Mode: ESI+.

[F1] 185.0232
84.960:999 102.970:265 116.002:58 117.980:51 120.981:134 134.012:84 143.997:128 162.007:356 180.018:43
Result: Likely calcium adduct ion: CaC5H9N2O3+. Confidence 0.93. RT 238 s.

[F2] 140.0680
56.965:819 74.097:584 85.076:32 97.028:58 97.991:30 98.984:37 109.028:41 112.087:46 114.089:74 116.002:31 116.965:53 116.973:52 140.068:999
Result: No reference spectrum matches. Formula: undetermined. RT 242 s.

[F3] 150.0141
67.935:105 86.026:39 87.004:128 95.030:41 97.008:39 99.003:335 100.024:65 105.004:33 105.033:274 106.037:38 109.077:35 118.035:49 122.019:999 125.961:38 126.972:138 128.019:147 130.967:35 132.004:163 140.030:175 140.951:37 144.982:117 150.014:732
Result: Likely magnesium adduct ion: MgC4H7O3Na+. Confidence 0.51. RT 243 s.

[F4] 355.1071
63.988:48 140.068:473 205.210:62 206.186:74 244.095:94 257.104:104[C13H13N4O2+] 259.119:712[C13H15N4O2+] 305.070:999[C13H13N4O3S+] 308.900:158
Result: Likely formula C14H18N4O5S ([M+H]+, ion C14H19N4O5S+). Confidence 0.90. RT 244 s.

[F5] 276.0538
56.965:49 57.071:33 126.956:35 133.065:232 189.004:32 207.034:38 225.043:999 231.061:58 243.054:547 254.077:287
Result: Reads as siloxane background ion. Confidence 0.95. RT 248 s.

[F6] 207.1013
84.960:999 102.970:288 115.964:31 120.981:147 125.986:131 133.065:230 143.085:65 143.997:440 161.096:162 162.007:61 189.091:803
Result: Tentative composition C12H15O3+. Some main peaks are unassigned, so the spectrum may be mixed. RT 251 s.

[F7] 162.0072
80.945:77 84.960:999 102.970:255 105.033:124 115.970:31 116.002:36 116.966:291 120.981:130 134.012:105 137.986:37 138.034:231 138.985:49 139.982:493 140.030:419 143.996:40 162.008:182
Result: Reads as inorganic or metal-containing ion. Confidence 0.80. RT 238 s.

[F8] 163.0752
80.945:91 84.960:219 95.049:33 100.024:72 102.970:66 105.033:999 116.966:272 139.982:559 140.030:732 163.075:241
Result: Composition C10H11O2+; not identified further. May be an in-source fragment. Some main peaks are unassigned, so the spectrum may be mixed. RT 251 s.

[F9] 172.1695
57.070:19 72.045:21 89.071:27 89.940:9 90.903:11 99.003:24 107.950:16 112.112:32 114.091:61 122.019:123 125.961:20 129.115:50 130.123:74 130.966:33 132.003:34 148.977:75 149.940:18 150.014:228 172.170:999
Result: Likely formula C10H21NO ([M+H]+, ion C10H22NO+). RT 242 s.

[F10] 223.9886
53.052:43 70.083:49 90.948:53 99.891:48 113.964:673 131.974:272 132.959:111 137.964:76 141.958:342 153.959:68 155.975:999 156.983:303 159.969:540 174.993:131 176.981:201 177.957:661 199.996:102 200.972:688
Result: Reads as inorganic or metal-containing ion. Confidence 0.80. RT 241 s.

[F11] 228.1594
57.070:190[C4H9+] 67.055:86[C5H7+] 69.070:117[C5H9+] 71.049:92[C4H7O+] 81.070:111[C6H9+] 84.960:74 86.096:98[C5H12N+] 95.085:322[C7H11+] 109.101:108[C8H13+] 119.975:109 128.951:115 141.091:170[C8H13O2+] 146.961:161 154.086:372[C8H12NO2+] 163.940:425 163.965:97 172.097:155[C8H14NO3+] 181.951:526 182.154:119[C11H20NO+] 228.159:999[precursor]
Result: Composition C12H22NO3+; not identified further. This scan alone may not settle the call. Confidence 0.98. RT 253 s.

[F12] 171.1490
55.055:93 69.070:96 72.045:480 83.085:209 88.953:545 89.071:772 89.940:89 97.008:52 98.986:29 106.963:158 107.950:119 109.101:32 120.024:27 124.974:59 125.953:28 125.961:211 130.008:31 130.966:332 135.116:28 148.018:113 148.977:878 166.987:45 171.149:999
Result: Likely formula C9H18N2O ([M+H]+, ion C9H19N2O+). RT 252 s.

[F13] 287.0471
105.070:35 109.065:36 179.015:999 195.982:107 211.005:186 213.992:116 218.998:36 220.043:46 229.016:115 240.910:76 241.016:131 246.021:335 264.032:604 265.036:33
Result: Likely iron adduct ion: FeC13H15N2O2+. Confidence 0.63. RT 247 s.

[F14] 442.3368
57.034:39 59.050:999[C3H7O+] 117.091:424[C6H13O2+] 175.133:150[C9H19O3+] 425.312:32
Result: [M+NH4]+ of C21H44O8, probably PPG (7), CC(O)COC(C)COC(C)COC(C)COC(C)COC(C)COC(C)CO. Confidence 0.85. RT 249 s.
Candidates for C21H44O8 [M+NH4]+, with the chance of each: PPG (7), CC(O)COC(C)COC(C)COC(C)COC(C)COC(C)COC(C)CO (85%); CC(O)COCC(C)OCC(C)OCC(C)OCC(C)OCC(C)OCC(C)O (3%); something else (12%)

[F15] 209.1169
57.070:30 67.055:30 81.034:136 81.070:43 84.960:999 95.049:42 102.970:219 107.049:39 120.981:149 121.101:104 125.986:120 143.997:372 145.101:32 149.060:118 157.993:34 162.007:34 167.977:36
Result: Likely calcium adduct ion: CaC6H21N2O3+. Confidence 0.59. RT 253 s.

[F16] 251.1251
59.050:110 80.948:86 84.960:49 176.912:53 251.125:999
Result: Tentative composition C12H20NaO4+. RT 240 s.

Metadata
Organism or sample type: Homo sapiens
Acquired on: Q Exactive
Time: 19:00 h
Material: saliva
Extract: 80% methanol
Title: SEED - Saliva Dataset
